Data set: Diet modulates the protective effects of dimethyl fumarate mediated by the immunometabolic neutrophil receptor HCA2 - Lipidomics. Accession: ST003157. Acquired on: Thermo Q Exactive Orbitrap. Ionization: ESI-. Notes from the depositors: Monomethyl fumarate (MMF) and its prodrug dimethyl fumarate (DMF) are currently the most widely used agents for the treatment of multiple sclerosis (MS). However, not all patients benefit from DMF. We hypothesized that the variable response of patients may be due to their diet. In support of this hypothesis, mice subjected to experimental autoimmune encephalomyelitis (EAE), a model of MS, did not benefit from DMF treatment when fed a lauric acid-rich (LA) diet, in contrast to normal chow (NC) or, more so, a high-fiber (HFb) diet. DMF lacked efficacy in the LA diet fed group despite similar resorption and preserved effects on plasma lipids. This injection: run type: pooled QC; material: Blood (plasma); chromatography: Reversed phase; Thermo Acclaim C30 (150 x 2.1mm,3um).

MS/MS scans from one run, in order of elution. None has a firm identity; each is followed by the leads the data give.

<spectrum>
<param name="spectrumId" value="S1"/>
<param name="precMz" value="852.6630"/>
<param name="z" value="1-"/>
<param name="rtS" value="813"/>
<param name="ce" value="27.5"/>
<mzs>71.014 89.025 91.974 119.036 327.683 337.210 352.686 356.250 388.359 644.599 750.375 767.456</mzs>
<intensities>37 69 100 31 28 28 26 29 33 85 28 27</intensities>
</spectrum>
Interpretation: Ion formula probably C49H90NO10-. This scan alone may not settle the call.
Fragment ions: 644.599: C42H78NO3- | 388.359: C26H46NO- | 356.250: C27H32-• | 119.036: C4H7O4- | 89.025: C3H5O3- | 71.014: C3H3O2-

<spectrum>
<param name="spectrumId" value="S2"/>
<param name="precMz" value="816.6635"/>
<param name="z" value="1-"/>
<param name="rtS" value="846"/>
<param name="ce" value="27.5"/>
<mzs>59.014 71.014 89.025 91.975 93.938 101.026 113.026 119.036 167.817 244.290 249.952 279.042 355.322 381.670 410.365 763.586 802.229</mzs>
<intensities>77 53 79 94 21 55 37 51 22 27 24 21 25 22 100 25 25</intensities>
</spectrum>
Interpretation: Tentatively the lipid HexCer 40:0;O4 (C46H91NO10, [M-H]-).
Fragment ions: 410.365: C25H48NO3- | 355.322: C22H43O3- | 119.036: C4H7O4- | 113.026: C5H5O3- | 101.026: C4H5O3- | 89.025: C3H5O3- | 71.014: C3H3O2- | 59.014: C2H3O2-

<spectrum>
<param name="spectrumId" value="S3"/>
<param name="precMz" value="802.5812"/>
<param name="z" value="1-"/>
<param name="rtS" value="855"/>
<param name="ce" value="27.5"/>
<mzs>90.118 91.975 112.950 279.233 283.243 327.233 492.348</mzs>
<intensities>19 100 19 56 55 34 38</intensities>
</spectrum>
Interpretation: Ion formula C47H81NO7P-; adduct and structure open. Likely class: Glycerophospholipids. This scan alone may not settle the call.
Fragment ions: 283.243: C21H31- | 279.233: C18H31O2-

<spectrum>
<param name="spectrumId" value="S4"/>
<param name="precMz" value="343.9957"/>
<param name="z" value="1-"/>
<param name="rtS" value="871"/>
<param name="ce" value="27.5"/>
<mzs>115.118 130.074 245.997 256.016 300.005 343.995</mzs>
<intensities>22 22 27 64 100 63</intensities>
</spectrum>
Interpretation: Unknown.

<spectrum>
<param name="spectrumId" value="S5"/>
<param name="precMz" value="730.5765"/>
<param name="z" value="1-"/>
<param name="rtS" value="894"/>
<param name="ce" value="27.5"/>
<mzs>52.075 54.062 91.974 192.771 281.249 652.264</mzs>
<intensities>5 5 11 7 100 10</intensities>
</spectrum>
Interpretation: Likely formula C41H82NO7P ([M-H]-, ion C41H81NO7P-). Likely class: Glycerophospholipids.
Fragment ions: 281.249: C18H33O2-

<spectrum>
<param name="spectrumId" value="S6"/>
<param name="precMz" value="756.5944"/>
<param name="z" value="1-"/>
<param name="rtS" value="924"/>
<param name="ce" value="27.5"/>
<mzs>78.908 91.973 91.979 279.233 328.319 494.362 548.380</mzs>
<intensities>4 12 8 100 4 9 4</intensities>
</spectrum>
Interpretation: Likely formula C43H84NO7P ([M-H]-, ion C43H83NO7P-). This scan alone may not settle the call.
Fragment ions: 494.362: C25H53NO6P- | 279.233: C18H31O2-

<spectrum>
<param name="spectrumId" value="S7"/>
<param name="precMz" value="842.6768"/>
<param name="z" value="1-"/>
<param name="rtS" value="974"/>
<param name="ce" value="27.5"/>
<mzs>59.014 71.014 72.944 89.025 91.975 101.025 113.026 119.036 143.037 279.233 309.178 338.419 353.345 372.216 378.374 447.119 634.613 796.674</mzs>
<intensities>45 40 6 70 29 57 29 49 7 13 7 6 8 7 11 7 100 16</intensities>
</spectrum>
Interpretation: Ion formula probably C48H92NO10-.
Fragment ions: 796.674: C47H90NO8- loss of CH2O2 | 634.613: C41H80NO3- | 378.374: C25H48NO- | 353.345: C23H45O2- | 279.233: C18H31O2- | 119.036: C4H7O4- | 113.026: C5H5O3- | 101.025: C4H5O3- | 89.025: C3H5O3- | 71.014: C3H3O2- | 59.014: C2H3O2-

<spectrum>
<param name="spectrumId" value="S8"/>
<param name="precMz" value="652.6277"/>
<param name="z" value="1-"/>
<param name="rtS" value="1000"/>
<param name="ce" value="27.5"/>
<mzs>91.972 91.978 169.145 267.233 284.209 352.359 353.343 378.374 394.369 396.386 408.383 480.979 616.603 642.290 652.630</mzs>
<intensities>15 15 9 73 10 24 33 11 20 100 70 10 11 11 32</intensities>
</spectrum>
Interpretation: Tentatively the lipid Cer 41:0;O3 (C41H83NO4, [M-H]-).
Fragment ions: 652.630: precursor | 616.603: C41H78NO2- loss of 2 H2O | 408.383: C26H50NO2- | 396.386: C25H50NO2- | 394.369: C25H48NO2- | 378.374: C25H48NO- | 353.343: C23H45O2- | 352.359: C23H46NO- | 267.233: C17H31O2-

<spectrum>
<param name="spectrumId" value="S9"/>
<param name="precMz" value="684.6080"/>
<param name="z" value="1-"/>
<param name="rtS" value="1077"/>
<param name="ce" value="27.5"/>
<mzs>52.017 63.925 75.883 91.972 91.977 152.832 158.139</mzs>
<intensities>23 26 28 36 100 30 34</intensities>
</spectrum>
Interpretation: Likely inorganic or metal-containing ion.

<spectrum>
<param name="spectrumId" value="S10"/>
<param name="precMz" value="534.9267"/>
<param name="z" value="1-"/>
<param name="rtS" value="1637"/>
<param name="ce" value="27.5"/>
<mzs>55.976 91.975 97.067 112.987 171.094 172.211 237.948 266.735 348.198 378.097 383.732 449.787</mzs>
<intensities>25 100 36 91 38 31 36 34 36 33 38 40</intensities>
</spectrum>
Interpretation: Likely inorganic or metal-containing ion.

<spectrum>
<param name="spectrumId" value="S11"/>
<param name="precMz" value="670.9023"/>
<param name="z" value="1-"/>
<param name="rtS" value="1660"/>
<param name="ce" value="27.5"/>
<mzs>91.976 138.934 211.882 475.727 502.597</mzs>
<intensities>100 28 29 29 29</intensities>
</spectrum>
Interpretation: Likely inorganic or metal-containing ion.

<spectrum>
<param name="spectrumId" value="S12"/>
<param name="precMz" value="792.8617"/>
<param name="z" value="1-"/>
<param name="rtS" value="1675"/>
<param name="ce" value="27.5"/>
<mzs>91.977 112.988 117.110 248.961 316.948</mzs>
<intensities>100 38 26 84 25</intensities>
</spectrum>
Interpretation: Likely salt cluster ion: C12H12O24Na11-.

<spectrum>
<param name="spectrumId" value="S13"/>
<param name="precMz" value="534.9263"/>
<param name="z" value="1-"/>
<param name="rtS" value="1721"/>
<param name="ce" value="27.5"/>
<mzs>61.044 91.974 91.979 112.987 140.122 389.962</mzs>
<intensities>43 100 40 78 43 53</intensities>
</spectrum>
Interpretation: Likely inorganic or metal-containing ion.

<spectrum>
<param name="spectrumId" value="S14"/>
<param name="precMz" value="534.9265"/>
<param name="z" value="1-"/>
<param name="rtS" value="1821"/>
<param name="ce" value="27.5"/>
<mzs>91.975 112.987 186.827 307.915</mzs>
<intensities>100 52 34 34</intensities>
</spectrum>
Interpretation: Likely inorganic or metal-containing ion.

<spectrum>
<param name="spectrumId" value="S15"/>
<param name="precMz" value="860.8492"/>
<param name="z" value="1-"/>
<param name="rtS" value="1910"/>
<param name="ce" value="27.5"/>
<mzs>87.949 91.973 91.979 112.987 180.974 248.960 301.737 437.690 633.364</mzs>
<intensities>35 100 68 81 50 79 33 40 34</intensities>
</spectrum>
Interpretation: Likely salt cluster ion: C13H13O26Na12-.

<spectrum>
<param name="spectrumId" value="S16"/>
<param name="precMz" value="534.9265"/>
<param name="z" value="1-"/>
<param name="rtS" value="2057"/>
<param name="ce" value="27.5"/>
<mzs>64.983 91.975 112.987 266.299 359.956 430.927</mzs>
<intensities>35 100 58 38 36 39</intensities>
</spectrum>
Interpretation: Likely inorganic or metal-containing ion.

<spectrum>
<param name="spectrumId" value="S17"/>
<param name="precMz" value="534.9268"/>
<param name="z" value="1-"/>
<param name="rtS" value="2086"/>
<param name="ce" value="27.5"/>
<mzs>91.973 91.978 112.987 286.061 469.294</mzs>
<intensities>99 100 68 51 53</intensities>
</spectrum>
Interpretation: Likely inorganic or metal-containing ion.

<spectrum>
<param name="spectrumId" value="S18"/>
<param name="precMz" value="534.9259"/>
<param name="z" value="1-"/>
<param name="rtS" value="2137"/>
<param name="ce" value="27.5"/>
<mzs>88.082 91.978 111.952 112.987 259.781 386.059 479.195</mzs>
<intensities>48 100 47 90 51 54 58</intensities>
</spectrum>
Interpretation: Likely inorganic or metal-containing ion.

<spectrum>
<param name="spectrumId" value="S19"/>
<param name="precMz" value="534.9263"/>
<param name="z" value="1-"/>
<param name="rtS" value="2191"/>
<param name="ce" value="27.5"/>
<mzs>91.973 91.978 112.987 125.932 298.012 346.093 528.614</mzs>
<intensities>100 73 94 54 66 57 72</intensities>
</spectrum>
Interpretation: Likely inorganic or metal-containing ion.

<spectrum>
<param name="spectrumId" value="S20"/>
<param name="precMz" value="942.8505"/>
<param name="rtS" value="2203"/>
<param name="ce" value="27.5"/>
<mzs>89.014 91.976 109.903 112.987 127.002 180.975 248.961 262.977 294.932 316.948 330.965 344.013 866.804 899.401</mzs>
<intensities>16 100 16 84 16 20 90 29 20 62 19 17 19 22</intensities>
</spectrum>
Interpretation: Likely salt cluster ion: C15H16O28Na13-.

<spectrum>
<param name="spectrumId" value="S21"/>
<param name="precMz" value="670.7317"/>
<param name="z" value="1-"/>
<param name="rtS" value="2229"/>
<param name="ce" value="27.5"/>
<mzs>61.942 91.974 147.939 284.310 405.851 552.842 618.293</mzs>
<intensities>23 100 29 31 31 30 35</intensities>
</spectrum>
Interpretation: Likely inorganic or metal-containing ion. The spectrum may be mixed.

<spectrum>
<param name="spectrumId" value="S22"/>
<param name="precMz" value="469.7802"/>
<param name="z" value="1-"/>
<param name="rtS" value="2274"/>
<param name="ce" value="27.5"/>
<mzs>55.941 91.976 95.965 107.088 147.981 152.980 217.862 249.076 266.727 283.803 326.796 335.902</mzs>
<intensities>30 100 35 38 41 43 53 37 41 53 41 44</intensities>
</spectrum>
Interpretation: Likely inorganic or metal-containing ion.

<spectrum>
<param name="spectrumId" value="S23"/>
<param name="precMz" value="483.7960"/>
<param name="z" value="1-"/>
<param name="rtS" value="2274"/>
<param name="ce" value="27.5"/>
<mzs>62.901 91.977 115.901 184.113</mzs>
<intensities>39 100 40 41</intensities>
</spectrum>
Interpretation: Likely inorganic or metal-containing ion.
